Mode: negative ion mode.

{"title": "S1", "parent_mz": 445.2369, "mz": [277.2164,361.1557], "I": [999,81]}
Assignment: Ion formula probably C20H39NaO7P-. This ion alone may not settle the call. The spectrum may be mixed. Elutes at 8.0 min. Collision energy 30.
Fragment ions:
277.2164 = C18H29O2- (C2H10NaO5P lost)

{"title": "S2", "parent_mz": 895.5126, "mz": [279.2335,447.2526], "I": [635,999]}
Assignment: Ion formula probably C44H81O14P2-. Elutes at 7.9 min. Collision energy 30.
Fragment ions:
279.2335 = C18H31O2-

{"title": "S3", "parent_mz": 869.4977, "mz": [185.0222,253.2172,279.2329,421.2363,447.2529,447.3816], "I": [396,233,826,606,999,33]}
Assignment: Ion formula probably C43H79ClO13P-. This ion alone may not settle the call. Elutes at 7.8 min. Collision energy 30.
Fragment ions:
253.2172 = C16H29O2-
279.2329 = C18H31O2-

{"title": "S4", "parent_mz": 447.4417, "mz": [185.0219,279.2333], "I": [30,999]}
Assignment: Reads as multiply charged ion. This ion alone may not settle the call. The spectrum may be mixed. Elutes at 7.8 min. Collision energy 30.

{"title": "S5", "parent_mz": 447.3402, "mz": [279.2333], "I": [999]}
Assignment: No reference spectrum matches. Tentative formulas, best first: C28H48O2P- 0.44. The spectrum may be mixed. Elutes at 7.9 min. Collision energy 30.

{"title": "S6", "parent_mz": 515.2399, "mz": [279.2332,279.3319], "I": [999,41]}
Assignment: Ion C23H41NaO9P-, likely [M-H+HCOONa]- of C22H41O7P; structure open. This ion alone may not settle the call. Elutes at 7.9 min. Collision energy 30.
Fragment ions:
279.2332 = C18H31O2-

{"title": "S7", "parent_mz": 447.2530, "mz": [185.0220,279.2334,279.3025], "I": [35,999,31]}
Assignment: [M-H]- of C22H41O7P; a weak lead is CCCCCC=CCC=CCCCCCCCC(=O)OCC(O)COP(=O)(O)OC or something close to it. Class: Glycerophospholipids. Elutes at 7.9 min. Collision energy 30.
Fragment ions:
279.2334 = C18H31O2- (C4H9O5P lost)
Ranked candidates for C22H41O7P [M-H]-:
CCCCCC=CCC=CCCCCCCCC(=O)OCC(O)COP(=O)(O)OC: 0.56
CCCCCC=CCC=CCCCCCCCC(=O)OC(CO)COP(=O)(O)OC (in silico): 0.06
none of these: 0.38

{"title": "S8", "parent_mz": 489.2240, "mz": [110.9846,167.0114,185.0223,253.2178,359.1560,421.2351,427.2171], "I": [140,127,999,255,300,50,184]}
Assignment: Ion C21H39NaO9P-, likely [M-H+HCOONa]- of C20H39O7P; structure open. This ion alone may not settle the call. Elutes at 8.0 min. Collision energy 30.
Fragment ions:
253.2178 = C16H29O2-

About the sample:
Source: Ipomoea batatas
MS platform: Shimadzu LCMS-9030
Study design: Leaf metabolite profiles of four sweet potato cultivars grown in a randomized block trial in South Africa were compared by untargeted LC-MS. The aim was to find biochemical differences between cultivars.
Sample: method: reversed-phase C18, negative mode, Shimadzu LCMS-9030 qTOF; extract: 80% methanol; strain: Jane; material: leaves; sample source: leaves Biological Replication
Title: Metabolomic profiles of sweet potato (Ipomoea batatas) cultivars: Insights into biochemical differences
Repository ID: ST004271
